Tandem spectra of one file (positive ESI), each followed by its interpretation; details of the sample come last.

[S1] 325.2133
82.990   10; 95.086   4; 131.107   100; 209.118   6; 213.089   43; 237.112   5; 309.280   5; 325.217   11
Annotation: Tentative composition C15H34O5P+. Retention time: 5.9 min.
Fragment ions: 82.990 H4O3P+; 95.086 C7H11+; 131.107 C7H15O2+; 213.089 C7H18O5P+; 325.217 precursor

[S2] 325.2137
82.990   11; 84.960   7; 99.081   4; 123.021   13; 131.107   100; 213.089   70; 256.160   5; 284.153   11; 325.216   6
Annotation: Tentative composition C15H34O5P+. Retention time: 5.7 min.
Fragment ions: 82.990 H4O3P+; 99.081 C6H11O+; 123.021 C3H8O3P+; 131.107 C7H15O2+; 213.089 C7H18O5P+; 325.216 precursor

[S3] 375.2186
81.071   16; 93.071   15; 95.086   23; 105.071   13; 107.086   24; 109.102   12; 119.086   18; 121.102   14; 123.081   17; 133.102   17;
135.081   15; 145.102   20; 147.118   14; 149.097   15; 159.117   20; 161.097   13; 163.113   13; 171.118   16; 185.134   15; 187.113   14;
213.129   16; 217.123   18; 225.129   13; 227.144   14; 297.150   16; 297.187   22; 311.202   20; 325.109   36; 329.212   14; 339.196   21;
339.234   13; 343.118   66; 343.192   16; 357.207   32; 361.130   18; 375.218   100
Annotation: Tentative composition C22H31O5+. Retention time: 5.0 min.
Fragment ions: 81.071 C6H9+; 93.071 C7H9+; 95.086 C7H11+; 105.071 C8H9+; 107.086 C8H11+; 109.102 C8H13+; 119.086 C9H11+; 121.102 C9H13+; 123.081 C8H11O+; 133.102 C10H13+; 135.081 C9H11O+; 145.102 C11H13+; 147.118 C11H15+; 149.097 C10H13O+; 159.117 C12H15+; 161.097 C11H13O+; 163.113 C11H15O+; 171.118 C13H15+; 185.134 C14H17+; 187.113 C13H15O+; 213.129 C15H17O+; 217.123 C14H17O2+; 225.129 C16H17O+; 227.144 C16H19O+; 297.150 C19H21O3+ (loss of C3H10O2); 297.187 C20H25O2+ (loss of C2H6O3); 311.202 C21H27O2+ (loss of CH2O2 + H2O); 329.212 C21H29O3+ (loss of CH2O2); 339.196 C22H27O3+ (loss of 2 H2O); 343.192 C21H27O4+ (loss of CH4O); 357.207 C22H29O4+ (loss of H2O); 375.218 precursor

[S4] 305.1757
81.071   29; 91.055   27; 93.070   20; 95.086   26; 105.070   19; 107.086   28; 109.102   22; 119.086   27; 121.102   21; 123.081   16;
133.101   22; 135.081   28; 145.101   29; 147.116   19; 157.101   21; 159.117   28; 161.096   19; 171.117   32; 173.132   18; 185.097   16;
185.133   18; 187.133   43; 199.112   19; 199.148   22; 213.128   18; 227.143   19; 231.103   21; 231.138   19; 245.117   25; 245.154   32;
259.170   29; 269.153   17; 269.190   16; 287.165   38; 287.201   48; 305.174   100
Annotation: Ion formula C18H25O4+; adduct and structure open. Retention time: 5.0 min.
Fragment ions: 81.071 C6H9+; 91.055 C7H7+; 93.070 C7H9+; 95.086 C7H11+; 105.070 C8H9+; 107.086 C8H11+; 109.102 C8H13+; 119.086 C9H11+; 121.102 C9H13+; 123.081 C8H11O+; 133.101 C10H13+; 135.081 C9H11O+; 145.101 C11H13+; 147.116 C11H15+; 157.101 C12H13+; 159.117 C12H15+; 161.096 C11H13O+; 171.117 C13H15+; 173.132 C13H17+; 185.097 C13H13O+; 185.133 C14H17+; 187.133 C10H19O3+; 199.112 C14H15O+; 199.148 C15H19+; 213.128 C15H17O+ (loss of C3H8O3); 227.143 C16H19O+ (loss of C2H6O3); 231.103 C14H15O3+ (loss of C4H10O); 231.138 C15H19O2+ (loss of C3H6O2); 245.117 C15H17O3+ (loss of C3H8O); 245.154 C16H21O2+ (loss of C2H4O2); 259.170 C17H23O2+ (loss of CH2O2); 269.153 C18H21O2+ (loss of 2 H2O); 287.165 C18H23O3+ (loss of H2O); 305.174 precursor

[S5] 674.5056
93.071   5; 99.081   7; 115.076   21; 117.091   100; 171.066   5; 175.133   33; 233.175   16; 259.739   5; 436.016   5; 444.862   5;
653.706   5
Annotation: Tentatively PPG (11), CC(O)COC(C)COC(C)COC(C)COC(C)COC(C)COC(C)COC(C)COC(C)COC(C)COC(C)CO (C33H68O12, [M+NH4]+). Retention time: 5.2 min.
Fragment ions: 93.071 C7H9+; 99.081 C6H11O+; 115.076 C6H11O2+; 117.091 C6H13O2+; 171.066 C8H11O4+; 175.133 C9H19O3+; 233.175 C12H25O4+
Chance of each structure for C33H68O12 [M+NH4]+: PPG (11), CC(O)COC(C)COC(C)COC(C)COC(C)COC(C)COC(C)COC(C)COC(C)COC(C)COC(C)CO: 70%; not listed: 30%

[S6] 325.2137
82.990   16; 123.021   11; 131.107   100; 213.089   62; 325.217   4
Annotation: Tentative composition C15H34O5P+. Retention time: 5.8 min.
Fragment ions: 82.990 H4O3P+; 123.021 C3H8O3P+; 131.107 C7H15O2+; 213.089 C7H18O5P+; 325.217 precursor

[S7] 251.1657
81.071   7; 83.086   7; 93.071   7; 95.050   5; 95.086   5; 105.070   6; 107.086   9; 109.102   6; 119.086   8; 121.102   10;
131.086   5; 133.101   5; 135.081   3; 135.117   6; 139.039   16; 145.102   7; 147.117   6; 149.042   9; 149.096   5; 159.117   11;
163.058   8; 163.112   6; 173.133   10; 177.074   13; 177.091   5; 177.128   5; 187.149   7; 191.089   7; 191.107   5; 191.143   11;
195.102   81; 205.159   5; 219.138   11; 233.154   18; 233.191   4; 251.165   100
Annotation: C15H23O3+; most likely C15H22O3 as [M+H]+. No structure assigned. A better scan would help confirm this. Retention time: 5.4 min.
Fragment ions: 81.071 C6H9+; 83.086 C6H11+; 93.071 C7H9+; 95.050 C6H7O+; 95.086 C7H11+; 105.070 C8H9+; 107.086 C8H11+; 109.102 C8H13+; 119.086 C9H11+; 121.102 C9H13+; 131.086 C10H11+; 133.101 C10H13+; 135.081 C9H11O+; 135.117 C10H15+; 139.039 C7H7O3+; 145.102 C11H13+; 147.117 C11H15+; 149.096 C10H13O+; 159.117 C12H15+ (loss of C3H8O3); 163.112 C11H15O+ (loss of C4H8O2); 173.133 C13H17+ (loss of C2H6O3); 177.091 C11H13O2+ (loss of C4H10O); 177.128 C12H17O+ (loss of C3H6O2); 187.149 C14H19+ (loss of CH2O2 + H2O); 191.107 C12H15O2+ (loss of C3H8O); 191.143 C13H19O+ (loss of C2H4O2); 195.102 C11H15O3+ (loss of C4H8); 205.159 C14H21O+ (loss of CH2O2); 219.138 C14H19O2+ (loss of CH4O); 233.154 C15H21O2+ (loss of H2O); 251.165 precursor

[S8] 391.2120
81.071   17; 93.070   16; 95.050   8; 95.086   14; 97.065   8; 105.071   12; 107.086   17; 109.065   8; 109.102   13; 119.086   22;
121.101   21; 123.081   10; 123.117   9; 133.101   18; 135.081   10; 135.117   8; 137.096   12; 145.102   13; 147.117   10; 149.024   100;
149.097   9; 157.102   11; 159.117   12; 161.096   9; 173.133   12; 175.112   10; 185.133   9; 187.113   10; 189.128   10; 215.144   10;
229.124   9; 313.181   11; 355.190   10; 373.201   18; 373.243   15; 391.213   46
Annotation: C22H31O6+; most likely C22H30O6 as [M+H]+. No structure assigned. Retention time: 5.0 min.
Fragment ions: 81.071 C6H9+; 93.070 C7H9+; 95.050 C6H7O+; 95.086 C7H11+; 97.065 C6H9O+; 105.071 C8H9+; 107.086 C8H11+; 109.065 C7H9O+; 109.102 C8H13+; 119.086 C9H11+; 121.101 C9H13+; 123.081 C8H11O+; 123.117 C9H15+; 133.101 C10H13+; 135.081 C9H11O+; 135.117 C10H15+; 137.096 C9H13O+; 145.102 C11H13+; 147.117 C11H15+; 149.024 C8H5O3+; 149.097 C10H13O+; 157.102 C12H13+; 159.117 C12H15+; 161.096 C11H13O+; 173.133 C13H17+; 175.112 C12H15O+; 185.133 C14H17+; 187.113 C13H15O+; 189.128 C13H17O+; 215.144 C15H19O+; 229.124 C15H17O2+; 313.181 C20H25O3+ (loss of C2H6O3); 355.190 C22H27O4+ (loss of 2 H2O); 373.201 C22H29O5+ (loss of H2O); 391.213 precursor

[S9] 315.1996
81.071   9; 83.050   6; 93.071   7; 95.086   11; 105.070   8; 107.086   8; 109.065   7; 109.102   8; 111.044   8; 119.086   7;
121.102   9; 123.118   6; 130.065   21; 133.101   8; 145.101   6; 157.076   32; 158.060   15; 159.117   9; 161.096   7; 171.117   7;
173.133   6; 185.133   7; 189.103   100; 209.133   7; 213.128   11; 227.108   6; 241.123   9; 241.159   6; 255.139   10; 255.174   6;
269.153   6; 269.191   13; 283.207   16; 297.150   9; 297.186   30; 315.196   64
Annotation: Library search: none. No formula scored well. Low-mass fragments fit 123.118 C9H15+, 121.102 C9H13+, 109.102 C8H13+, 109.065 C7H9O+, 107.086 C8H11+, 105.070 C8H9+, 95.086 C7H11+, 93.071 C7H9+, 83.050 C5H7O+, 81.071 C6H9+. Retention time: 5.3 min.

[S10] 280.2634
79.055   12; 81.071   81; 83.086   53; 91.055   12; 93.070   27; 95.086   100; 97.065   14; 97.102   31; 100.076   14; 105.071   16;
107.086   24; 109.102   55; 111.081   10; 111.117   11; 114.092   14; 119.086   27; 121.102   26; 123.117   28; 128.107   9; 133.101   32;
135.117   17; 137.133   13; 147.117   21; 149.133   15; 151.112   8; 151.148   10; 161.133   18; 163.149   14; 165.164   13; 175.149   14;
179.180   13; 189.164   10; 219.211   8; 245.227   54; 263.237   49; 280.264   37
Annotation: Probably FA 18:2 amide, C18H33NO, as [M+H]+. Retention time: 5.7 min.
Fragment ions: 79.055 C6H7+; 81.071 C6H9+; 83.086 C6H11+; 91.055 C7H7+; 93.070 C7H9+; 95.086 C7H11+; 97.065 C6H9O+; 97.102 C7H13+; 100.076 C5H10NO+; 105.071 C8H9+; 107.086 C8H11+; 109.102 C8H13+; 111.081 C7H11O+; 111.117 C8H15+; 114.092 C6H12NO+; 119.086 C9H11+; 121.102 C9H13+; 123.117 C9H15+; 128.107 C7H14NO+; 133.101 C10H13+; 135.117 C10H15+; 137.133 C10H17+; 147.117 C11H15+; 149.133 C11H17+; 151.112 C10H15O+; 151.148 C11H19+; 163.149 C12H19+; 165.164 C12H21+; 179.180 C13H23+; 219.211 C16H27+ (loss of C2H7NO); 245.227 C18H29+ (loss of H2O + NH3); 263.237 C18H31O+ (loss of NH3); 280.264 precursor

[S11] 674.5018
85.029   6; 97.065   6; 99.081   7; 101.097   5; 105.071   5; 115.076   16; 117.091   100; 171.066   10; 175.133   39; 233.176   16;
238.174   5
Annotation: Likely PPG (11), CC(O)COC(C)COC(C)COC(C)COC(C)COC(C)COC(C)COC(C)COC(C)COC(C)COC(C)CO (C33H68O12, [M+NH4]+). Likely class: Organooxygen compounds. Retention time: 5.2 min.
Fragment ions: 85.029 C4H5O2+; 97.065 C6H9O+; 99.081 C6H11O+; 101.097 C6H13O+; 105.071 C8H9+; 115.076 C6H11O2+; 117.091 C6H13O2+; 171.066 C8H11O4+; 175.133 C9H19O3+; 233.176 C12H25O4+
Chance of each structure for C33H68O12 [M+NH4]+: PPG (11), CC(O)COC(C)COC(C)COC(C)COC(C)COC(C)COC(C)COC(C)COC(C)COC(C)COC(C)CO: 70%; not listed: 30%

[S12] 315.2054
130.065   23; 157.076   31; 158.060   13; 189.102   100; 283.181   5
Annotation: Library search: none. Tentative formulas, best first: C19H27N2O2+ (90% of fragment height). Low-mass fragments fit 157.076 C10H9N2+, 130.065 C9H8N+. Retention time: 5.3 min.

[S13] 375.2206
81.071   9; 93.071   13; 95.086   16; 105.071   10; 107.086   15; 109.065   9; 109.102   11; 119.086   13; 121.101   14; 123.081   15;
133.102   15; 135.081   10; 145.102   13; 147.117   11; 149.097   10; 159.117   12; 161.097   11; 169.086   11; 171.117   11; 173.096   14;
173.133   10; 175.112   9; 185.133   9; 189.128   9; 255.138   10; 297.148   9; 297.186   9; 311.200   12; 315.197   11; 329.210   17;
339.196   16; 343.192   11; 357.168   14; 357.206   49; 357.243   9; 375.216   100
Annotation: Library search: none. No formula scored well. Low-mass fragments fit 173.133 C13H17+, 171.117 C13H15+, 159.117 C12H15+, 147.117 C11H15+, 145.102 C11H13+, 133.102 C10H13+, 121.101 C9H13+, 119.086 C9H11+, 109.102 C8H13+, 109.065 C7H9O+, 107.086 C8H11+, 105.071 C8H9+, 95.086 C7H11+, 93.071 C7H9+, 81.071 C6H9+. Retention time: 5.0 min.

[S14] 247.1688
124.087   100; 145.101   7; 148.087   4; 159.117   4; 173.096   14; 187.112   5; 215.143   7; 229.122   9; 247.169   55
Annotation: Tentative composition C16H23O2+. Retention time: 5.1 min.

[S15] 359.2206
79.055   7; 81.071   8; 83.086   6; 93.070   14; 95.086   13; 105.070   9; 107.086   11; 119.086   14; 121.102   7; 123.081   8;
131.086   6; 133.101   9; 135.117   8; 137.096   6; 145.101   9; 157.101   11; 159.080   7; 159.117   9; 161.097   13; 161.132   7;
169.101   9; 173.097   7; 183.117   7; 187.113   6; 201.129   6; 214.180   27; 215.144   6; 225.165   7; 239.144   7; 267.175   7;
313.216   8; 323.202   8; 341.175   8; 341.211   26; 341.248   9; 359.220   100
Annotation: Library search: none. No formula scored well. Neutral losses: H2O to 341.211, 2 H2O to 323.202, CH2O2 to 313.216. Low-mass fragments fit 169.101 C13H13+, 159.117 C12H15+, 157.101 C12H13+, 145.101 C11H13+, 135.117 C10H15+, 133.101 C10H13+, 131.086 C10H11+, 123.081 C8H11O+, 121.102 C9H13+, 119.086 C9H11+, 107.086 C8H11+, 105.070 C8H9+, 95.086 C7H11+, 93.070 C7H9+, 83.086 C6H11+, 81.071 C6H9+, 79.055 C6H7+. Retention time: 5.6 min.

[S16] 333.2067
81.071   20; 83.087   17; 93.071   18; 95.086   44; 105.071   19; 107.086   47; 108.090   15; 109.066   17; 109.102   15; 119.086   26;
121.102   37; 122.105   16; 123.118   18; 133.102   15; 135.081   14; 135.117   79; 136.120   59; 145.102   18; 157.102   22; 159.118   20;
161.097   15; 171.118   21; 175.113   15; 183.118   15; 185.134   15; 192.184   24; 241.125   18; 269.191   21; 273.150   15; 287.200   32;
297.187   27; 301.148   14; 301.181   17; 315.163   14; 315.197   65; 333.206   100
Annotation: C20H29O4+; most likely C20H28O4 as [M+H]+. No structure assigned. Retention time: 5.4 min.
Fragment ions: 81.071 C6H9+; 83.087 C6H11+; 93.071 C7H9+; 95.086 C7H11+; 105.071 C8H9+; 107.086 C8H11+; 109.066 C7H9O+; 109.102 C8H13+; 119.086 C9H11+; 121.102 C9H13+; 123.118 C9H15+; 133.102 C10H13+; 135.081 C9H11O+; 135.117 C10H15+; 145.102 C11H13+; 157.102 C12H13+; 159.118 C12H15+; 161.097 C11H13O+; 171.118 C13H15+; 175.113 C12H15O+; 183.118 C14H15+; 185.134 C14H17+; 269.191 C19H25O+ (loss of CH2O2 + H2O); 273.150 C17H21O3+ (loss of C3H8O); 297.187 C20H25O2+ (loss of 2 H2O); 301.181 C19H25O3+ (loss of CH4O); 315.197 C20H27O3+ (loss of H2O); 333.206 precursor

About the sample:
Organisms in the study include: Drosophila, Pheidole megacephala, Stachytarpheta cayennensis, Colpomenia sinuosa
Instrument: Q Exactive
Preparation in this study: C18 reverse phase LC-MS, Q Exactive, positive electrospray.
Extract: methanol (100%)
Method: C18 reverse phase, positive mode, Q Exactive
Latitude and longitude as deposited: 21.64 N, 158.06 W
Material: seawater dissolved organic matter
Title: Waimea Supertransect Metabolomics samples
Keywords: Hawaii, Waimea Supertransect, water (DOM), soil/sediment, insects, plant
